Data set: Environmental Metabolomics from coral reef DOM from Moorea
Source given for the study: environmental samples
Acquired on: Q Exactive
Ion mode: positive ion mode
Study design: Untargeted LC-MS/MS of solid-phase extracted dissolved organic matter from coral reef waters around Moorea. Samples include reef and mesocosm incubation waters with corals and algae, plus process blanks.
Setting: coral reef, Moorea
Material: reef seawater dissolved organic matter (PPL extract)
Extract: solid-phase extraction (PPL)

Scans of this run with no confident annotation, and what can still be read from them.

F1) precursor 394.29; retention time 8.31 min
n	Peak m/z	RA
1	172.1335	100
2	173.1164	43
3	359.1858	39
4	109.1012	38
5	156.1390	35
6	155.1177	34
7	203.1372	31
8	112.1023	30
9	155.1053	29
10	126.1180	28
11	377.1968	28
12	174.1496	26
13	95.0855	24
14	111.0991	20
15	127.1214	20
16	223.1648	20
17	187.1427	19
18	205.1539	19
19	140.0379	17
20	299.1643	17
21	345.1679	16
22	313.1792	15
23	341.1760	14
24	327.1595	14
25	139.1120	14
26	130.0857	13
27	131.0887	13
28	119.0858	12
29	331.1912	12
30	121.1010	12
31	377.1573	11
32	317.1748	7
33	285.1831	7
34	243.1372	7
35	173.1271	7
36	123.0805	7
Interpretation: Small ions: 172.1335 C9H18NO2+, 155.1177 C8H15N2O+, 139.1120 C9H15O+, 123.0805 C8H11O+, 121.1010 C9H13+, 119.0858 C9H11+, 109.1012 C8H13+, 95.0855 C7H11+.

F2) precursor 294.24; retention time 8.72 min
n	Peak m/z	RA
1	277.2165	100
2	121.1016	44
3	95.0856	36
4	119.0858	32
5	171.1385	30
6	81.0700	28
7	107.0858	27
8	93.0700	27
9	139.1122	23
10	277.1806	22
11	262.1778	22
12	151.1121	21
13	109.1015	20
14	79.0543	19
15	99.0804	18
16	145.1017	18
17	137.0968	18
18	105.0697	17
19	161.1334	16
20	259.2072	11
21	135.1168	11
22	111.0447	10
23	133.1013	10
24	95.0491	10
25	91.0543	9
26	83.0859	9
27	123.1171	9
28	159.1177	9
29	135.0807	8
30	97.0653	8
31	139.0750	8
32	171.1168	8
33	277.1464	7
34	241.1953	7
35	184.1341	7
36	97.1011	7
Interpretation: Small ions: 171.1385 C10H19O2+, 99.0804 C6H11O+, 97.1011 C7H13+, 93.0700 C7H9+, 91.0543 C7H7+, 83.0859 C6H11+, 81.0700 C6H9+, 79.0543 C6H7+.

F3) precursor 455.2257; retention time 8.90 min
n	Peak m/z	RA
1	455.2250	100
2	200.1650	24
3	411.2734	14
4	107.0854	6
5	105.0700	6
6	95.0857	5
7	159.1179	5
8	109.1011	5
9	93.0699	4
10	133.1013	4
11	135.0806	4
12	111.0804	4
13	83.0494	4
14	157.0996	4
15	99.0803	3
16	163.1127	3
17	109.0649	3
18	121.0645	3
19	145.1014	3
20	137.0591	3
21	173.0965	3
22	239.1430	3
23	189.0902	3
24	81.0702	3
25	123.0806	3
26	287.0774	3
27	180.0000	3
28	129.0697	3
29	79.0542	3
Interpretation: Small ions: 135.0806 C9H11O+, 133.1013 C10H13+, 111.0804 C7H11O+, 109.1011 C8H13+, 107.0854 C8H11+, 105.0700 C8H9+, 95.0857 C7H11+, 93.0699 C7H9+.

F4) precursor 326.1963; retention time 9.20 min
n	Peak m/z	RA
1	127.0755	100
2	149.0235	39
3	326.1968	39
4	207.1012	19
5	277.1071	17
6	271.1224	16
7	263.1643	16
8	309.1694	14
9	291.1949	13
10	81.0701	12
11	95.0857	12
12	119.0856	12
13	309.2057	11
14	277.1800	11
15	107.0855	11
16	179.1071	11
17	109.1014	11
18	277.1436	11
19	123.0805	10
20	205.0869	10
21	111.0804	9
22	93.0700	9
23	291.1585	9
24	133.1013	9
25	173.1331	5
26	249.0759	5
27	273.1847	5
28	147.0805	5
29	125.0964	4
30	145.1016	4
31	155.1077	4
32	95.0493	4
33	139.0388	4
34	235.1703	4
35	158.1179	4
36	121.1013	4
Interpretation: Small ions: 127.0755 C7H11O2+, 123.0805 C8H11O+, 119.0856 C9H11+, 111.0804 C7H11O+, 109.1014 C8H13+, 107.0855 C8H11+, 95.0857 C7H11+, 81.0701 C6H9+.

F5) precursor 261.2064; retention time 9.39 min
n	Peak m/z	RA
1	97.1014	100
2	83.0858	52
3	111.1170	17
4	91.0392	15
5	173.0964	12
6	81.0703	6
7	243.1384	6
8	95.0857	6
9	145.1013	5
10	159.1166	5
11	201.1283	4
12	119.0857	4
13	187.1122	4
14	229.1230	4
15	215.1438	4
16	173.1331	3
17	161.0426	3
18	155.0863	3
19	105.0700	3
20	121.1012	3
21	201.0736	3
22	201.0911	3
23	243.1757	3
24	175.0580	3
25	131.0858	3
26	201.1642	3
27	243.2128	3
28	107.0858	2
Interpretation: Small ions: 111.1170 C8H15+, 97.1014 C7H13+, 91.0392 C3H7O3+, 83.0858 C6H11+.

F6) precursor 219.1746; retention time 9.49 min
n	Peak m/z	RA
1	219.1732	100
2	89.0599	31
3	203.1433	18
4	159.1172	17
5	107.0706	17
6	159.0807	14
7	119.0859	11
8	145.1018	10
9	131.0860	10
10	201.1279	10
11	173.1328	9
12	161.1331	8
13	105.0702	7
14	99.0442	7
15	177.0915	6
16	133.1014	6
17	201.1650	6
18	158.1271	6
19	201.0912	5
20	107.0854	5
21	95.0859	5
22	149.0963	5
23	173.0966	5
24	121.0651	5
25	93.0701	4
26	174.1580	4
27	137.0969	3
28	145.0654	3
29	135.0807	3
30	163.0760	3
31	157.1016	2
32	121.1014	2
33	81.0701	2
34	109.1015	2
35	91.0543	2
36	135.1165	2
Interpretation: Small ions: 173.1328 C13H17+, 161.1331 C12H17+, 159.1172 C12H15+, 145.1018 C11H13+, 133.1014 C10H13+, 131.0860 C10H11+, 119.0859 C9H11+, 105.0702 C8H9+.

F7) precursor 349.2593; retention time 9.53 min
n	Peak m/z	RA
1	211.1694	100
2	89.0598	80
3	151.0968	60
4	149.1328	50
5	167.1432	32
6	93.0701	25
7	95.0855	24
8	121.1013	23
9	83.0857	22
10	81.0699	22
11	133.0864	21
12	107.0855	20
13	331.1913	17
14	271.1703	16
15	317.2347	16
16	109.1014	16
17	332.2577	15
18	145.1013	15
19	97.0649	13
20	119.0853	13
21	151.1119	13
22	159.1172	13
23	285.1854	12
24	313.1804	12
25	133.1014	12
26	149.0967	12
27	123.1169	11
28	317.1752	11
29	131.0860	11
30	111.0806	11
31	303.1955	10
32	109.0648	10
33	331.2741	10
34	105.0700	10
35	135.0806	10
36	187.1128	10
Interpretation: Small ions: 151.0968 C6H15O4+, 149.1328 C11H17+, 121.1013 C9H13+, 95.0855 C7H11+, 93.0701 C7H9+, 89.0598 C4H9O2+, 83.0857 C6H11+, 81.0699 C6H9+. Possible markers: 89.0598 (polyethylene glycol unit).

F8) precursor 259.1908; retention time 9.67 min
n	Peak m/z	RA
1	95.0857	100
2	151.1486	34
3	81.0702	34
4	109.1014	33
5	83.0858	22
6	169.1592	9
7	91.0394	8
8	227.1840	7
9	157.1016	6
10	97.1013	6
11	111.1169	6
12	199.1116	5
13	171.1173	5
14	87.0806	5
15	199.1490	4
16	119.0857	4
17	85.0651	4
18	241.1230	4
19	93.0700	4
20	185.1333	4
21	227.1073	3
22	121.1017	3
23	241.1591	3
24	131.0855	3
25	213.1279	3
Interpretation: Small ions: 169.1592 C11H21O+, 151.1486 C11H19+, 109.1014 C8H13+, 97.1013 C7H13+, 95.0857 C7H11+, 91.0394 C3H7O3+, 83.0858 C6H11+, 81.0702 C6H9+.

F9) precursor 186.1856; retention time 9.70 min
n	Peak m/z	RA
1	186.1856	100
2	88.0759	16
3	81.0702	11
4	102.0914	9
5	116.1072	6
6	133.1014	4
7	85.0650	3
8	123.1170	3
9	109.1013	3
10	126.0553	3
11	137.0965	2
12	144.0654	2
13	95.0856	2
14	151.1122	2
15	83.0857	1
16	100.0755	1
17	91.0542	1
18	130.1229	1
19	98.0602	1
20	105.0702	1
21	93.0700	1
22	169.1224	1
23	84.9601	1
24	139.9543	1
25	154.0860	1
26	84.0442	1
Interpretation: Small ions: 130.1229 C7H16NO+, 116.1072 C6H14NO+, 102.0914 C5H12NO+, 100.0755 C5H10NO+, 88.0759 C4H10NO+, 85.0650 C5H9O+, 83.0857 C6H11+.

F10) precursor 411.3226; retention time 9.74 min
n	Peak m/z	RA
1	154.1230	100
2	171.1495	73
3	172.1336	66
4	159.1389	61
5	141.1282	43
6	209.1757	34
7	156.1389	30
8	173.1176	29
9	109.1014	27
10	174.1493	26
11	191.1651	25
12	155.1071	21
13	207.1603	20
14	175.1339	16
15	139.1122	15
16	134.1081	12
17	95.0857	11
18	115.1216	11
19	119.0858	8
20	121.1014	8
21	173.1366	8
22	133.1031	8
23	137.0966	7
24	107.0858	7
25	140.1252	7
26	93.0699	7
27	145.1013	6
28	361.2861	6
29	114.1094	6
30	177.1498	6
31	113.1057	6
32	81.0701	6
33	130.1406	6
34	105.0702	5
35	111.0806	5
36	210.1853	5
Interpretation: Small ions: 174.1493 C9H20NO2+, 173.1176 C9H17O3+, 172.1336 C9H18NO2+, 171.1495 C9H19N2O+, 156.1389 C9H18NO+, 155.1071 C9H15O2+, 154.1230 C9H16NO+, 109.1014 C8H13+.

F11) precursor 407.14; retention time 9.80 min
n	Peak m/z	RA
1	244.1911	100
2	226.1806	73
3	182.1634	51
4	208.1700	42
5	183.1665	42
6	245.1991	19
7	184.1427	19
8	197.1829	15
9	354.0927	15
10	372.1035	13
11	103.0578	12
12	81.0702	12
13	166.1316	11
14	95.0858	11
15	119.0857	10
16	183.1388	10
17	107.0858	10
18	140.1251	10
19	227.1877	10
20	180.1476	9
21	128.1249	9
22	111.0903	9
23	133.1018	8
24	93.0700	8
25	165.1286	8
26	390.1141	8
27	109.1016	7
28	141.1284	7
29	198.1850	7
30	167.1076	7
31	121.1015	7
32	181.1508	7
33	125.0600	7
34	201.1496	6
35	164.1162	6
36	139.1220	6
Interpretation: Small ions: 133.1018 C10H13+, 121.1015 C9H13+, 119.0857 C9H11+, 109.1016 C8H13+, 107.0858 C8H11+, 95.0858 C7H11+, 93.0700 C7H9+, 81.0702 C6H9+.

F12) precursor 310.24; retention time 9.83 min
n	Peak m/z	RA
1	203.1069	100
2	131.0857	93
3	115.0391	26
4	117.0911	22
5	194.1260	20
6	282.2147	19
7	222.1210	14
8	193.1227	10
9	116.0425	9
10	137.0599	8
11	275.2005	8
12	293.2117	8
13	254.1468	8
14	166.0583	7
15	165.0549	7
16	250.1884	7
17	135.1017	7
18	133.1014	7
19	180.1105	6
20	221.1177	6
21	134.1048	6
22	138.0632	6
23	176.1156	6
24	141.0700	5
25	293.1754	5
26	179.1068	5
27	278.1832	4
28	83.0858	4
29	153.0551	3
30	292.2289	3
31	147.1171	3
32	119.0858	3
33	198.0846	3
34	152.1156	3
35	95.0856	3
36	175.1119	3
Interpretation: Small ions: 135.1017 C6H15O3+.

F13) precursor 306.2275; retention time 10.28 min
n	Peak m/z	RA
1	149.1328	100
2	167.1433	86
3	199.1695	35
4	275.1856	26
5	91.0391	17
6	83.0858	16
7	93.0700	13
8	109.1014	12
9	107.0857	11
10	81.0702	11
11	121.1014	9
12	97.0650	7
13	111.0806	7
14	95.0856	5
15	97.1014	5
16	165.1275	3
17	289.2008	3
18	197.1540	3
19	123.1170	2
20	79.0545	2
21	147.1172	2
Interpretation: Small ions: 97.1014 C7H13+, 97.0650 C6H9O+, 95.0856 C7H11+, 93.0700 C7H9+, 91.0391 C3H7O3+, 83.0858 C6H11+, 81.0702 C6H9+.

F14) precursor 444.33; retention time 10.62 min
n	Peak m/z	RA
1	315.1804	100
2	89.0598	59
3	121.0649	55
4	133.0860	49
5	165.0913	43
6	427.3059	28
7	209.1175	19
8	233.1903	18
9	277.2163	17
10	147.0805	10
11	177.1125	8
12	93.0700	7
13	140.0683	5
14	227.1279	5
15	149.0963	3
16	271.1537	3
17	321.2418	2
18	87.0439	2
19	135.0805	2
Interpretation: Small ions: 165.0913 C10H13O2+, 133.0860 C6H13O3+, 121.0649 C8H9O+, 93.0700 C7H9+, 89.0598 C4H9O2+. Possible markers: 133.0860 (polyethylene glycol unit), 89.0598 (polyethylene glycol unit).

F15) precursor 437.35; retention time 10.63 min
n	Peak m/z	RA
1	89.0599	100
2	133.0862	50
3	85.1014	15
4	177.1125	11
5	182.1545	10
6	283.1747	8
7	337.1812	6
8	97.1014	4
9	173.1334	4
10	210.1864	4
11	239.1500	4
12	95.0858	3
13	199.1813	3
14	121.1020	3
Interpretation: Small ions: 133.0862 C6H13O3+, 89.0599 C4H9O2+, 85.1014 C6H13+. Possible markers: 133.0862 (polyethylene glycol unit), 89.0599 (polyethylene glycol unit).

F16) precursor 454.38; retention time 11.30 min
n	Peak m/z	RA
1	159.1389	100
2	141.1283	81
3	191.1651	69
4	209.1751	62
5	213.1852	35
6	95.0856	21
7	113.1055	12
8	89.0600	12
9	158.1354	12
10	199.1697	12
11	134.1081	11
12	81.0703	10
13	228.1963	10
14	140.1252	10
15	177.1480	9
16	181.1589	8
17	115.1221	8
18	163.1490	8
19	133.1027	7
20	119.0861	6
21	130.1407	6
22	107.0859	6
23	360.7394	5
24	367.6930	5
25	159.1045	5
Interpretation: Small ions: 119.0861 C9H11+, 107.0859 C8H11+, 95.0856 C7H11+, 89.0600 C4H9O2+, 81.0703 C6H9+.

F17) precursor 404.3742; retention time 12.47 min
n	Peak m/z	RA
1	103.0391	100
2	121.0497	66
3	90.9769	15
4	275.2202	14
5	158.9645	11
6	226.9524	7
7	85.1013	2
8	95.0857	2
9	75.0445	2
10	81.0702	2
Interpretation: Small ions: 121.0497 C4H9O4+, 103.0391 C4H7O3+.

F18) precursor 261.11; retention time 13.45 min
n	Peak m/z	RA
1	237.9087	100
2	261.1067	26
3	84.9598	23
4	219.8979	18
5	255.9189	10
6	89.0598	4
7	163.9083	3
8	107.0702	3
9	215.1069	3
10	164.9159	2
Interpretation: Likely inorganic or metal-containing ion.
